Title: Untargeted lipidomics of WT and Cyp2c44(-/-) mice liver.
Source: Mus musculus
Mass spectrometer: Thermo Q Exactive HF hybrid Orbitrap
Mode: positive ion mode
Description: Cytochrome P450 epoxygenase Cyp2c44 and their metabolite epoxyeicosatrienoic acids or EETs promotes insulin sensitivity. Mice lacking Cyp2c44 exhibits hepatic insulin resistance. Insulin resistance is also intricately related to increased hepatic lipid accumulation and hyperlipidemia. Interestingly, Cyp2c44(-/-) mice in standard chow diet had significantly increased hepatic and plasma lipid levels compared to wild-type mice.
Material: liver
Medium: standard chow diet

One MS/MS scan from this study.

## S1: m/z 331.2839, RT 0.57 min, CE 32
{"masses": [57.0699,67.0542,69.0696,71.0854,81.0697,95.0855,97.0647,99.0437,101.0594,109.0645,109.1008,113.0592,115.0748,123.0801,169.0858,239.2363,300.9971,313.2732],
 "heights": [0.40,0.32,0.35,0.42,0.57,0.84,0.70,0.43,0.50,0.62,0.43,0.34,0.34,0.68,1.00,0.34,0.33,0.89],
 "annotation": ["C4H9+","C5H7+","C5H9+","C5H11+","C6H9+","C7H11+","C6H9O+","C5H7O2+","C5H9O2+","C7H9O+","C8H13+","C6H9O2+","C6H11O2+","","","C16H31O+ (loss of C3H8O3)","","C19H37O3+ (loss of H2O)"]}
Interpretation: Tentative composition C19H39O4+. The spectrum may be mixed.
